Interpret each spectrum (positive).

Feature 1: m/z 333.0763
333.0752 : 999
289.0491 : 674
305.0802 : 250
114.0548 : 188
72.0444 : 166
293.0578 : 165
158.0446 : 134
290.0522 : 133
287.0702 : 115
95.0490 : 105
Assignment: Likely metal adduct ion. Confidence 0.50. Retention time: 5.2 min.

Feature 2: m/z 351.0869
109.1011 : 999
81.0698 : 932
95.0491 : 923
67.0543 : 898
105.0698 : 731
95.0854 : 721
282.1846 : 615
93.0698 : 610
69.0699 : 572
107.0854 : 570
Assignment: Ion formula probably C20H15O6+. Another ion of the same compound would help confirm this. Retention time: 5.2 min.

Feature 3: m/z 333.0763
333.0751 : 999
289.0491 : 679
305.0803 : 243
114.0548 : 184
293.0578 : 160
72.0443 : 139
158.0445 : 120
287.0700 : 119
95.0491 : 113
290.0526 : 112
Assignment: Likely metal adduct ion. Confidence 0.50. Retention time: 5.2 min.

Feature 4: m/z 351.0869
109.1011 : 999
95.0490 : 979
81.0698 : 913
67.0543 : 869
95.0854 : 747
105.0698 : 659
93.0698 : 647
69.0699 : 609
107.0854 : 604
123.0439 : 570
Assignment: Ion formula probably C20H15O6+. Another ion of the same compound would help confirm this. Retention time: 5.2 min.

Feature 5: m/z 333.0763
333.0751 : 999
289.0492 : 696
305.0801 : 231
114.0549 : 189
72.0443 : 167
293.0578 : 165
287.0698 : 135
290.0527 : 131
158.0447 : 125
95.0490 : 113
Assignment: Likely metal adduct ion. Confidence 0.50. Retention time: 5.2 min.

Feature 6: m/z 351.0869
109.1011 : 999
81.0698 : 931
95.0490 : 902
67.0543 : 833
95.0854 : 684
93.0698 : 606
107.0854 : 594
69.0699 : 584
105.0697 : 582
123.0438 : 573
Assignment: Ion formula probably C20H15O6+. Another ion of the same compound would help confirm this. Retention time: 5.2 min.

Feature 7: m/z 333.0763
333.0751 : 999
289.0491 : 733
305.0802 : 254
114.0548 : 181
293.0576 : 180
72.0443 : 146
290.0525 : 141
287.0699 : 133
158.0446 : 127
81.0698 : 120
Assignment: Likely metal adduct ion. Confidence 0.50. Retention time: 5.2 min.

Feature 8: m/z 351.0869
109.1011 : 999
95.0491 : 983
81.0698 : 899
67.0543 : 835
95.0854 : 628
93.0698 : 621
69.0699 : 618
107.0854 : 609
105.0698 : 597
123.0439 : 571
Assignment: Ion formula probably C20H15O6+. Another ion of the same compound would help confirm this. Retention time: 5.2 min.

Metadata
MS platform: Q Exactive
Run type: pooled QC
Method: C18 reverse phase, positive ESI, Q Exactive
Data set: Chemical and Genetic Fungal Diversity
